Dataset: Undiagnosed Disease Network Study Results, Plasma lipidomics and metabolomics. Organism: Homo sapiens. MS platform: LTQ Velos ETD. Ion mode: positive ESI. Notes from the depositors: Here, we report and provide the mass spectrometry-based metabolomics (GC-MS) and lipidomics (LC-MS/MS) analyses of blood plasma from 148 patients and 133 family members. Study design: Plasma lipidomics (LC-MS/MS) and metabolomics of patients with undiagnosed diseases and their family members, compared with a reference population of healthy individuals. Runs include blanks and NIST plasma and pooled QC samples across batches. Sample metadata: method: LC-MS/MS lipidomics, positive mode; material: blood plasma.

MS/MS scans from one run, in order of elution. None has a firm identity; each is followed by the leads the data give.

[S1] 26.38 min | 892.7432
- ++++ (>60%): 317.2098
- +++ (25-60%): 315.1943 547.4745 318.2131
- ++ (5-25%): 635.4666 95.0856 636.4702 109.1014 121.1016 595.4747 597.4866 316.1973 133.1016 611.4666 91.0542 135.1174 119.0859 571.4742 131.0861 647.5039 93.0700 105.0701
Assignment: Ion formula C57H98NO6+; adduct and structure open.

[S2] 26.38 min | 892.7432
- ++++ (>60%): 547.5306 875.8127
- +++ (25-60%): 619.6237
- ++ (5-25%): 571.5351 [C38H69NO2+•] 545.5684 [C38H73O+] 573.5678 593.5689 [C42H73O+] 647.6041 [C45H77NO+•] 595.5681 [C38H75O4+] 317.2720 [C21H35NO+•] 597.5771 649.6121 [C42H81O4+] 577.6064 635.5870 857.8253 621.5617 [C43H73O2+] 311.3083 599.5931
- + (<5%): 315.2698 [C22H35O+] 623.5974 [C40H79O4+] 337.3918 591.6249
Assignment: Ion formula C57H98NO6+; adduct and structure open. Class: Glycerolipids. A better scan would help confirm this.

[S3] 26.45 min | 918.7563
- ++++ (>60%): 901.7850 573.5237 [C38H69O3+] 597.5065 [C43H65O+]
- ++ (5-25%): 599.5452 [C43H69N+•] 623.5416 [C42H71O3+] 647.5133 [C39H69NO6+•] 621.5386 619.5381 571.5138 [C41H65N+•] 311.2874 883.8124 625.5505 617.5485 [C40H73O4+] 337.2933
- + (<5%): 317.2465 [C21H33O2+] 339.3223 595.4865 603.5981 635.5007 575.5006 315.2149 605.6726
Assignment: Best ion formula, uncertain: C59H100NO6+. Class: Glycerolipids.

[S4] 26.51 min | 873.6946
- ++++ (>60%): 595.5208
- +++ (25-60%): 617.5458 619.5519 593.5566
- ++ (5-25%): 597.5460 [C37H73O5+] 591.5126 621.5322 573.5217 [C36H70NaO3+] 855.8737 623.5841 569.5891 [C37H77O3+]
- + (<5%): 856.8117 596.5080 616.8297
Assignment: Ion C55H94NaO6+, likely [M+Na]+ of C55H94O6; structure open. A better scan would help confirm this.

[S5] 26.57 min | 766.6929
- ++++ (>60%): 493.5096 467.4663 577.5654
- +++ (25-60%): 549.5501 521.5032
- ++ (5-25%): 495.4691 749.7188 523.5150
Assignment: Ion formula C47H92NO6+; adduct and structure open. A better scan would help confirm this.

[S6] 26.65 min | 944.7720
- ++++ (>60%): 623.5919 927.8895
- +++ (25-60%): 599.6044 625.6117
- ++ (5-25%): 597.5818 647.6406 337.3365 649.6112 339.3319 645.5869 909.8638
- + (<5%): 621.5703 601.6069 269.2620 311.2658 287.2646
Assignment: Best ion formula, uncertain: C61H102NO6+. A better scan would help confirm this.

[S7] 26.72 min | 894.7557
- ++++ (>60%): 573.5370 877.7576 [C57H99NO5+•]
- +++ (25-60%): 575.5216 [C41H67O+]
- ++ (5-25%): 621.5194 623.5303 [C41H69NO3+•] 597.5101 [C36H69O6+] 599.5408 [C40H71O3+] 859.7556 595.5143
- + (<5%): 601.5178 [C39H69O4+] 547.4971 287.2487 313.3074 337.3045 571.5425 269.2513 285.2234 574.6208
Assignment: Best ion formula, uncertain: C57H100NO6+.

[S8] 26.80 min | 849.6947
- ++++ (>60%): 569.4798 [C34H65O6+] 621.5654 [C43H73O2+]
- +++ (25-60%): 571.5207 595.5162 593.5306
- ++ (5-25%): 567.5323 623.5618 547.4767 599.5542 597.5493 [C37H73O5+]
- + (<5%): 831.8804 570.3964 832.7922
Assignment: Best ion formula, uncertain: C53H94NaO6+.

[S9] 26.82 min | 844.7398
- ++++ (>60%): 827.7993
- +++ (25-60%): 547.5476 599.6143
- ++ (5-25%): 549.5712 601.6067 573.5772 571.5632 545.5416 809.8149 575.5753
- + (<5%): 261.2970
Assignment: Best ion formula, uncertain: C53H98NO6+.

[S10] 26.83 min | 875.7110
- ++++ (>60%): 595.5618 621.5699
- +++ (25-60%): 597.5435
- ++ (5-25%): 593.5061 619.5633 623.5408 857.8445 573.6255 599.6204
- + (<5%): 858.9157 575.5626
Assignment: Ion formula C55H96NaO6+; adduct and structure open. A better scan would help confirm this.

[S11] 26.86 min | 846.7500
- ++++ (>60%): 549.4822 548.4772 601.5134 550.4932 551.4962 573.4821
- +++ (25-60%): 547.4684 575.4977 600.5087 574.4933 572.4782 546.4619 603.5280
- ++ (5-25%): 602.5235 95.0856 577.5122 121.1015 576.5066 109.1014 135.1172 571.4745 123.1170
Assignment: Ion formula C53H98NO6+; adduct and structure open. What was isolated is the M+2 isotope of that ion.

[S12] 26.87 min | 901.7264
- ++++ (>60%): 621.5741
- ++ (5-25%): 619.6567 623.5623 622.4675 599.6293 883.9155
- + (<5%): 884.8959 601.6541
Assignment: Ion formula C57H98NaO6+; adduct and structure open. A better scan would help confirm this.

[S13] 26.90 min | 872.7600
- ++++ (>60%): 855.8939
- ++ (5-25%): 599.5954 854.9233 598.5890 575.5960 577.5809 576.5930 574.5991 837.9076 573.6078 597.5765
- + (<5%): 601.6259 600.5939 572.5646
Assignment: Best ion formula, uncertain: C55H100NO6+. What was isolated is the M+2 isotope of that ion.

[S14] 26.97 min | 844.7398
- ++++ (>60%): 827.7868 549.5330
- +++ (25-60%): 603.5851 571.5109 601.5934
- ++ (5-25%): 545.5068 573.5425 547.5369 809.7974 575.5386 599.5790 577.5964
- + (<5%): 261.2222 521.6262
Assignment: Best ion formula, uncertain: C53H98NO6+.

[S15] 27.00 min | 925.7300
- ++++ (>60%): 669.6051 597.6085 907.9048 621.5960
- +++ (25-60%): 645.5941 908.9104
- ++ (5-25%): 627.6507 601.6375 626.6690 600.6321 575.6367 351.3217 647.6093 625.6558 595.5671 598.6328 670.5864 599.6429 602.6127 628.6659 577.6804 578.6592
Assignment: Ion formula C59H98NaO6+; adduct and structure open. A better scan would help confirm this.
